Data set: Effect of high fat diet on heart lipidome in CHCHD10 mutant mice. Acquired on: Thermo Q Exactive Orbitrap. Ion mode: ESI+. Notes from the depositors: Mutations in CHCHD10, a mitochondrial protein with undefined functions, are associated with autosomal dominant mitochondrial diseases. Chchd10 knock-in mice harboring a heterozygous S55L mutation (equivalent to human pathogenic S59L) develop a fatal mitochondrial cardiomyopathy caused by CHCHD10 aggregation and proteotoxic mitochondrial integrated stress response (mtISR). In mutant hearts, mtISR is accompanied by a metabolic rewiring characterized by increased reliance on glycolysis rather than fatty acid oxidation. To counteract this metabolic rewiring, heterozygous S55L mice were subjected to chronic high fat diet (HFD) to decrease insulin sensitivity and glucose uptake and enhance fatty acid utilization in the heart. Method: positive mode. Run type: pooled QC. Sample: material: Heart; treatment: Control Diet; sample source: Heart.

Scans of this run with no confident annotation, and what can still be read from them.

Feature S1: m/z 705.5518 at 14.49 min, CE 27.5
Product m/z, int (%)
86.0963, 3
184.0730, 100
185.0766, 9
Ion C38H78N2O7P+, likely [M+H]+ of C38H77N2O7P; structure open. The spectrum may be mixed.

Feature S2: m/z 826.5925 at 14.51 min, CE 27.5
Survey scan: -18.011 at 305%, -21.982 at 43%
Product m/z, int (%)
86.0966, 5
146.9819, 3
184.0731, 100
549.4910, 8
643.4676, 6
Probably PC 38:4;O, C46H84NO9P, as [M+H]+.
Peak formulas, by exact mass: 86.0966 = C5H12N+ | 643.4676 = C36H68O7P+

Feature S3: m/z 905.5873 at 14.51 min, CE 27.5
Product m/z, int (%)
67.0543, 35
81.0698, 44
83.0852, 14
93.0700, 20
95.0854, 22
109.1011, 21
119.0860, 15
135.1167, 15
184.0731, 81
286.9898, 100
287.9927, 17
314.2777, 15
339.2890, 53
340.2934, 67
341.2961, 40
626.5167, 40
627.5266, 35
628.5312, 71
Low-mass fragments fit 135.1167 C10H15+, 109.1011 C8H13+, 95.0854 C7H11+, 93.0700 C7H9+, 83.0852 C6H11+, 81.0698 C6H9+, 67.0543 C5H7+.

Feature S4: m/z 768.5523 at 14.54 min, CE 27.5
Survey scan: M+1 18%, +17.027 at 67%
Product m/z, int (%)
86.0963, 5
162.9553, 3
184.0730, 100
Ion C43H79NO8P+, likely [M+H]+ of C43H78NO8P; structure open.
Peak formulas, by exact mass: 86.0963 = C5H12N+

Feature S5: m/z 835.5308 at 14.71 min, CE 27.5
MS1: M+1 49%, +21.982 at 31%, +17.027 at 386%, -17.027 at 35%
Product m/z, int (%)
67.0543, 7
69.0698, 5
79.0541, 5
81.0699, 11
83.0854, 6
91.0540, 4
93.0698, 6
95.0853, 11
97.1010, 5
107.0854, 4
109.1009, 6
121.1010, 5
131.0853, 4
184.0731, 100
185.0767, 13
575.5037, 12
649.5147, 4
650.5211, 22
Low-mass fragments fit 121.1010 C9H13+, 109.1009 C8H13+, 95.0853 C7H11+, 93.0698 C7H9+, 83.0854 C6H11+, 81.0699 C6H9+, 79.0541 C6H7+, 67.0543 C5H7+.

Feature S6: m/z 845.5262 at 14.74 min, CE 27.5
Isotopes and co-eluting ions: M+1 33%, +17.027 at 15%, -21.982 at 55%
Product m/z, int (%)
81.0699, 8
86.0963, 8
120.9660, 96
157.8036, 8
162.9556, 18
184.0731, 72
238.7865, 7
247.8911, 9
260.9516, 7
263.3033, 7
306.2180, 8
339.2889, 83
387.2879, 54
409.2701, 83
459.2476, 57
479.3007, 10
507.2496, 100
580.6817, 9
Low-mass fragments fit 86.0963 C5H12N+, 81.0699 C6H9+.

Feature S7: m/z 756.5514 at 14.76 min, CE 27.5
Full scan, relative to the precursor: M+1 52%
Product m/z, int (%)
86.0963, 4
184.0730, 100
Ion C42H79NO8P+, likely [M+H]+ of C42H78NO8P; structure open.

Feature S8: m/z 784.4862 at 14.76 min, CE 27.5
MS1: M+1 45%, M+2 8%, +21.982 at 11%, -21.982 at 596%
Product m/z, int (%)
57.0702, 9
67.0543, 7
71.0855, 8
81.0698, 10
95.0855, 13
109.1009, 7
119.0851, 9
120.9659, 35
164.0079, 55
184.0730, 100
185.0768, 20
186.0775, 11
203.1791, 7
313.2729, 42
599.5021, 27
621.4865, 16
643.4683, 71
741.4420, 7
Tentative composition C43H72NNaO8P+.
Peak formulas, by exact mass: 57.0702 = C4H9+ | 67.0543 = C5H7+ | 71.0855 = C5H11+ | 81.0698 = C6H9+ | 95.0855 = C7H11+ | 109.1009 = C8H13+ | 119.0851 = C9H11+ | 164.0079 = C2H8NNaO4P+ | 203.1791 = C15H23+ | 313.2729 = C19H37O3+ | 643.4683 = C41H64NaO4+

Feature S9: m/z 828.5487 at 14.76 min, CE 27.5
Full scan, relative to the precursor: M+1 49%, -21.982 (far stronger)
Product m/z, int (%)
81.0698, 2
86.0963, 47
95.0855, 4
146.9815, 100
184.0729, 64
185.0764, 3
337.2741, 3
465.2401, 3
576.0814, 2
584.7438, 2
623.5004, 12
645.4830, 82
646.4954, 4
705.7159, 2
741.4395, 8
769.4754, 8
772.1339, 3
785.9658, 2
Ion C46H80NNaO8P+, likely [M+Na]+ of C46H80NO8P; structure open. Likely class: Glycerophospholipids.
Peak formulas, by exact mass: 86.0963 = C5H12N+ | 95.0855 = C7H11+ | 146.9815 = C2H5NaO4P+ | 769.4754 = C43H71NaO8P+

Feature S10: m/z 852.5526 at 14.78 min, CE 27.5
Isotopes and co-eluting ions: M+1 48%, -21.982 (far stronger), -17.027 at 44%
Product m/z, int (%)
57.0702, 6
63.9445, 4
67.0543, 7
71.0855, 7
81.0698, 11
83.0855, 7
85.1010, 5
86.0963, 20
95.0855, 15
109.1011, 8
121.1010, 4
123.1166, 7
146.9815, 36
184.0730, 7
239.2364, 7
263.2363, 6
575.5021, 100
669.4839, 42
Low-mass fragments fit 123.1166 C9H15+, 109.1011 C8H13+, 95.0855 C7H11+, 86.0963 C5H12N+, 83.0855 C6H11+, 81.0698 C6H9+, 71.0855 C5H11+, 67.0543 C5H7+, 57.0702 C4H9+.

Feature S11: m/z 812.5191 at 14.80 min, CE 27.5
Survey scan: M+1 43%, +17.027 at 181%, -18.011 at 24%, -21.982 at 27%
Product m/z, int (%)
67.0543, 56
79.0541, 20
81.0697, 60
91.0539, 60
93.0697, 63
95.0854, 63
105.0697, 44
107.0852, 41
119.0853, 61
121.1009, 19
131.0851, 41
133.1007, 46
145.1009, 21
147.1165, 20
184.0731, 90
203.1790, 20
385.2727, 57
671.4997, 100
Composition C47H75NO8P+; not identified further.
Peak formulas, by exact mass: 67.0543 = C5H7+ | 79.0541 = C6H7+ | 81.0697 = C6H9+ | 91.0539 = C7H7+ | 93.0697 = C7H9+ | 95.0854 = C7H11+ | 105.0697 = C8H9+ | 107.0852 = C8H11+ | 119.0853 = C9H11+ | 121.1009 = C9H13+ | 131.0851 = C10H11+ | 133.1007 = C10H13+ | 145.1009 = C11H13+ | 147.1165 = C11H15+ | 203.1790 = C15H23+ | 385.2727 = C25H37O3+

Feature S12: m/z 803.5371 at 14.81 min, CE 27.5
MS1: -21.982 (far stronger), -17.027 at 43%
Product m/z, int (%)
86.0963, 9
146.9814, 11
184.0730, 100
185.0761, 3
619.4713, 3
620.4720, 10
Tentative composition C44H78NNaO8P+. Likely class: Glycerophospholipids. The selected precursor is its M+1 isotope peak.

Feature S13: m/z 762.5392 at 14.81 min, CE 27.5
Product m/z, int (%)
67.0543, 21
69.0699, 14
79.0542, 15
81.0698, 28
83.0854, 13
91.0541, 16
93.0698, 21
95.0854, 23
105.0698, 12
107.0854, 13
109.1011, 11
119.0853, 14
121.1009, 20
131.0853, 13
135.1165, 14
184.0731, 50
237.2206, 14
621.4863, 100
Low-mass fragments fit 135.1165 C10H15+, 131.0853 C10H11+, 121.1009 C9H13+, 119.0853 C9H11+, 109.1011 C8H13+, 107.0854 C8H11+, 105.0698 C8H9+, 95.0854 C7H11+, 93.0698 C7H9+, 91.0541 C7H7+, 83.0854 C6H11+, 81.0698 C6H9+, 79.0542 C6H7+, 69.0699 C5H9+, 67.0543 C5H7+. Often a marker: 91.0541 (benzyl or tropylium); isomers are possible. The spectrum may be mixed.

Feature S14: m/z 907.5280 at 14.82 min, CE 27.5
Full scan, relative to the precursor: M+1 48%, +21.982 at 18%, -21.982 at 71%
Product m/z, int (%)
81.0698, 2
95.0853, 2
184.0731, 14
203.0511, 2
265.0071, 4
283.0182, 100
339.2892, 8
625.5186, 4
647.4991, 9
Tentative composition C47H81NaO13P+.
Peak formulas, by exact mass: 265.0071 = C6H11NaO8P+ | 283.0182 = C6H13NaO9P+ | 339.2892 = C21H39O3+ | 625.5186 = C41H69O4+

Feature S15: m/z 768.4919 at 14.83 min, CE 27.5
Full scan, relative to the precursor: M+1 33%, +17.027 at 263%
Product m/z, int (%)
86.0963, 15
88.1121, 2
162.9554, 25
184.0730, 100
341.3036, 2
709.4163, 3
Ion C40H76KNO8P+, likely [M+K]+ of C40H76NO8P; structure open. Another ion of the same compound would help confirm this.
Peak formulas, by exact mass: 86.0963 = C5H12N+ | 162.9554 = C2H5KO4P+
